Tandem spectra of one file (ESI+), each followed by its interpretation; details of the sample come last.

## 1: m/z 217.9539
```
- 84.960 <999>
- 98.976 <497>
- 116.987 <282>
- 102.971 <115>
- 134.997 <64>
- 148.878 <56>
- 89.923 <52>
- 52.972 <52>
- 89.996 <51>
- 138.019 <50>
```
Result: Reads as inorganic or metal-containing ion. Eluted at 30 s.

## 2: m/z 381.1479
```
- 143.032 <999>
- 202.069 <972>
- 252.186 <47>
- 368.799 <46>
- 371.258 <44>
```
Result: Composition C12H26N2NaO10+; not identified further. A better scan would help confirm this. Eluted at 37 s.

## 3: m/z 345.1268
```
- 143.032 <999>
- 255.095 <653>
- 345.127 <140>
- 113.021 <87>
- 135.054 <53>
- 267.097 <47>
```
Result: C12H22N2NaO8+; most likely C12H22N2O8 as [M+Na]+. No structure assigned. Eluted at 38 s.
Chance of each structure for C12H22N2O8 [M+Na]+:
OCC(O)C(O)C(O)C1C=NC(C(O)C(O)C(O)CO)C=N1, p=0.13
not listed, p=0.87

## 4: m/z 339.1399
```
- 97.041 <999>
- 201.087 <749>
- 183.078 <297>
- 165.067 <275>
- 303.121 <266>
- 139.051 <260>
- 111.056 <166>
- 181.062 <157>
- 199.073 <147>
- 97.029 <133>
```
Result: C12H23N2O9+; most likely C12H22N2O9 as [M+H]+. No structure assigned. Eluted at 39 s.
Chance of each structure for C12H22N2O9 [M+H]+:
CC(=O)C1(N)C(O)C(O)C(CO)OC1(O)C(N)(C(=O)O)C(C)O, p=0.05
CNCC(=O)NC1C(O)CC(O)(C(=O)O)OC1C(O)C(O)CO (in silico), p=0.05
COC(=O)C1(O)CC(O)C(NC(=O)CN)C(C(O)C(O)CO)O1 (in silico), p=0.04
not listed, p=0.86

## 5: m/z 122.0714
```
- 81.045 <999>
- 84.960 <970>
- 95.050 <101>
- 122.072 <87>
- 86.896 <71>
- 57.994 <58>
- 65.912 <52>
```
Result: Composition C6H8N3+; not identified further. Some main peaks are unassigned, so the spectrum may be mixed. Eluted at 42 s.

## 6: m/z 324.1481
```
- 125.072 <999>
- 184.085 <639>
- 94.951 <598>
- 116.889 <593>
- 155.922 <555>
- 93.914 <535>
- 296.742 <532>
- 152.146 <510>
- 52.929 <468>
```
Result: Tentative composition C12H23N2O8+. What was isolated is the M+1 isotope of that ion. Eluted at 42 s.

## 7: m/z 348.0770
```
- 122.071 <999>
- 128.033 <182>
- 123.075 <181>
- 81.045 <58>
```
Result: Formula: undetermined. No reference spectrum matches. Eluted at 43 s.

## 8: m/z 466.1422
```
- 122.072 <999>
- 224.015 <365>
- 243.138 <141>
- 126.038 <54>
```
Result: C18H25N7O4PS+; most likely C18H25N7O4PS as [M]+. No structure assigned. Eluted at 43 s.
Chance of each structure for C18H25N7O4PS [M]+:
Cc1ncc(COP(=O)(O)OCCc2sc[n+](Cc3cnc(C)nc3N)c2C)c(N)n1, p=0.35
not listed, p=0.65

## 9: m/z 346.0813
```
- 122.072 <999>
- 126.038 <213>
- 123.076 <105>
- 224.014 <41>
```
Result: Formula: undetermined. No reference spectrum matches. Eluted at 44 s.

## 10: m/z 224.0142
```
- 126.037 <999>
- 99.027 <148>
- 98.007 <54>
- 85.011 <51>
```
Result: Mass differences fit H3PO4 to 126.037. [M+H]+ of C6H10NO4PS, probably 4-methyl-5-hydroxyethylthiazole phosphate, Cc1ncsc1CCOP(=O)(O)O. Eluted at 46 s.
Chance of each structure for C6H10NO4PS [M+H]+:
4-methyl-5-hydroxyethylthiazole phosphate, Cc1ncsc1CCOP(=O)(O)O, p=0.79
not listed, p=0.21

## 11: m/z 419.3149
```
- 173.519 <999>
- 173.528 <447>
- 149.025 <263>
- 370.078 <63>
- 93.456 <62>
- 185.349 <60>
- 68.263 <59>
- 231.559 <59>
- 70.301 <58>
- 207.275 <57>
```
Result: Tentative composition C26H43O4+. Some main peaks are unassigned, so the spectrum may be mixed. Eluted at 68 s.

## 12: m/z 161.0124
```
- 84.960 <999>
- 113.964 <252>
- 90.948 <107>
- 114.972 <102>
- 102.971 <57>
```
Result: Reads as inorganic or metal-containing ion. Eluted at 72 s.

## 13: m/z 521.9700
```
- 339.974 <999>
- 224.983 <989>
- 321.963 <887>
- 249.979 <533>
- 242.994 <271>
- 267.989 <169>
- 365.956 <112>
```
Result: Reads as inorganic or metal-containing ion. Eluted at 120 s.

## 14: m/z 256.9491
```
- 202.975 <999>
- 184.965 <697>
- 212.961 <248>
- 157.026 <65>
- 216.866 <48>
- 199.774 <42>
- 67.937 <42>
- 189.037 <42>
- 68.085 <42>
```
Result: Reads as inorganic or metal-containing ion. Eluted at 123 s.

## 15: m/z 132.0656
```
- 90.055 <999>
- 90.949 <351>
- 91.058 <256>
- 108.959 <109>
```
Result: Mass differences fit C2H2O to 90.055. C5H10NO3+; most likely C5H9NO3 as [M+H]+. No structure assigned. Likely class: Carboxylic acids and derivatives. Eluted at 147 s.
Chance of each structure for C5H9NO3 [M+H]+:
N-acetylalanine, CC(=O)NC(C)C(=O)O, p=0.33
N-Acetyl-beta-alanine, CC(=O)NCCC(=O)O, p=0.06
not listed, p=0.61

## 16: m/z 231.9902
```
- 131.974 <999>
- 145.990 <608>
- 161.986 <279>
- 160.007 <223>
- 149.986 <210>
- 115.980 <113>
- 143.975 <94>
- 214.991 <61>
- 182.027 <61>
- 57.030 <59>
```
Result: Reads as inorganic or metal-containing ion. Eluted at 147 s.

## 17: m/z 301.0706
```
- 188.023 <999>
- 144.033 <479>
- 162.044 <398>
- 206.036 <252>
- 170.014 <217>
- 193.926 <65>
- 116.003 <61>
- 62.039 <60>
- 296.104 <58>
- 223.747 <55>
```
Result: Probably not a sample metabolite as such: calcium adduct ion, CaC10H17N2O6+. Eluted at 152 s.

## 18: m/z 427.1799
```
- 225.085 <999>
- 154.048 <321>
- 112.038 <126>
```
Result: Tentative composition C16H28N4NaO8+. Eluted at 213 s.

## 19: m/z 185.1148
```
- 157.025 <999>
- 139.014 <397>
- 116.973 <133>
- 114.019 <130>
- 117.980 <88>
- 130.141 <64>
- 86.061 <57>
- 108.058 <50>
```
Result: Formula: undetermined. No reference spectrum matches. Eluted at 304 s.

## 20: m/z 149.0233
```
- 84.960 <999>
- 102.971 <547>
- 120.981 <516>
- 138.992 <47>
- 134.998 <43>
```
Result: Composition C8H5O3+; not identified further. This ion alone may not settle the call. Some main peaks are unassigned, so the spectrum may be mixed. Eluted at 338 s.

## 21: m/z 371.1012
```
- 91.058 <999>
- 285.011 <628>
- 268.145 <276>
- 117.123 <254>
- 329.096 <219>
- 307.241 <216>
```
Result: Reads as siloxane background ion. A better scan would help confirm this. Eluted at 407 s.

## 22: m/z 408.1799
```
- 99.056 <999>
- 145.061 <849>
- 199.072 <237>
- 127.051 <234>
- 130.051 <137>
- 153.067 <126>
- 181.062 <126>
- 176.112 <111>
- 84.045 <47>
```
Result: Tentative composition C16H30N3O7S+. Eluted at 452 s.
Chance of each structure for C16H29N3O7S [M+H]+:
CCCCCCS(=O)CC(NC(=O)CCC(N)C(=O)O)C(=O)NCC(=O)O (in silico), p=0.11
CCCC(CCO)SCC(NC(=O)CCC(N)C(=O)O)C(=O)NCC(=O)O, p=0.03
not listed, p=0.86

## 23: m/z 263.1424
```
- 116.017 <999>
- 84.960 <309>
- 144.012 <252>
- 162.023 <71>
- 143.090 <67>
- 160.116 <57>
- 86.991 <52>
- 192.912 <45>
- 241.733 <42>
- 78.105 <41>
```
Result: C11H23N2O3S+; most likely C11H22N2O3S as [M+H]+. No structure assigned. Likely class: Carboxylic acids and derivatives. Eluted at 491 s.

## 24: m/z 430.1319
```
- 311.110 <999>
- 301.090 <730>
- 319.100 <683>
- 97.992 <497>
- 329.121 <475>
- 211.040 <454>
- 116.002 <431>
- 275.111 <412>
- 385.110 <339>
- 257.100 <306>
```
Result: Mass differences fit CH3NO to 385.110, C5H7NO3 to 301.090. Formula: undetermined. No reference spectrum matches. Eluted at 516 s.

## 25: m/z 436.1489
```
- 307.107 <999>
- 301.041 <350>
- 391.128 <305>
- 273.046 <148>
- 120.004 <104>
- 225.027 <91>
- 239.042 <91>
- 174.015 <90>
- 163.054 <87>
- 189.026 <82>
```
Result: Mass differences fit CH3NO to 391.128, C5H7NO3 to 307.107. Formula: undetermined. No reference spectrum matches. Eluted at 516 s.

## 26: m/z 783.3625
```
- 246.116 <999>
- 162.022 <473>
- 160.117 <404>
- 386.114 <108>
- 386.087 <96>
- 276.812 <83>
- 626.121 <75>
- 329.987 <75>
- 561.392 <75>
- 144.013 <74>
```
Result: Tentative composition C32H59N6O12S2+. Eluted at 518 s.

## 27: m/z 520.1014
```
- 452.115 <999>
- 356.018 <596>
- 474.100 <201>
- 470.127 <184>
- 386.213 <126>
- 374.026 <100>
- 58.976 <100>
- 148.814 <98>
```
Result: Formula: undetermined. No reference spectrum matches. Eluted at 519 s.

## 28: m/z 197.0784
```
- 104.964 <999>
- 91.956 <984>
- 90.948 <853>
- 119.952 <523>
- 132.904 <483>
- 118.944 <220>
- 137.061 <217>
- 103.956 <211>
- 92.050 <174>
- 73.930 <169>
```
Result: Reads as inorganic or metal-containing ion. Eluted at 543 s.

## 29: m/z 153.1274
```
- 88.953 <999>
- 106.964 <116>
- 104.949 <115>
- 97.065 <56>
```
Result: C10H17O+; most likely C10H16O as [M+H]+. No structure assigned. Some main peaks are unassigned, so the spectrum may be mixed. Eluted at 562 s.

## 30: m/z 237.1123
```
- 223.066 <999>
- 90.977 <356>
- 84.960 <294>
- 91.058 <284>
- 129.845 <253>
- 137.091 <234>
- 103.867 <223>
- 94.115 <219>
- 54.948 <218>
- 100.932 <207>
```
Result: Tentative composition C13H17O4+. Possibly formed in the source. Some main peaks are unassigned, so the spectrum may be mixed. Eluted at 576 s.

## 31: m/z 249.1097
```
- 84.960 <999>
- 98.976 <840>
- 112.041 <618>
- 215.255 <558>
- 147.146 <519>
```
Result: Tentative composition C12H18NaO4+. Some main peaks are unassigned, so the spectrum may be mixed. Eluted at 582 s.

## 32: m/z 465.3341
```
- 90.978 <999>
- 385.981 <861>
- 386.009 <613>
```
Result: Composition C26H50KO4+; not identified further. This ion alone may not settle the call. Some main peaks are unassigned, so the spectrum may be mixed. Eluted at 629 s.

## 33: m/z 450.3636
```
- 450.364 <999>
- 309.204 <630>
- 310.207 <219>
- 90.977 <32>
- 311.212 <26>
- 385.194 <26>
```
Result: C26H50NaO4+; most likely C26H50O4 as [M+Na]+. No structure assigned. What was isolated is the M+1 isotope of that ion. Eluted at 646 s.

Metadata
Acquired on: Thermo Fusion
Material: metabolite standards
Run type: standard
Study: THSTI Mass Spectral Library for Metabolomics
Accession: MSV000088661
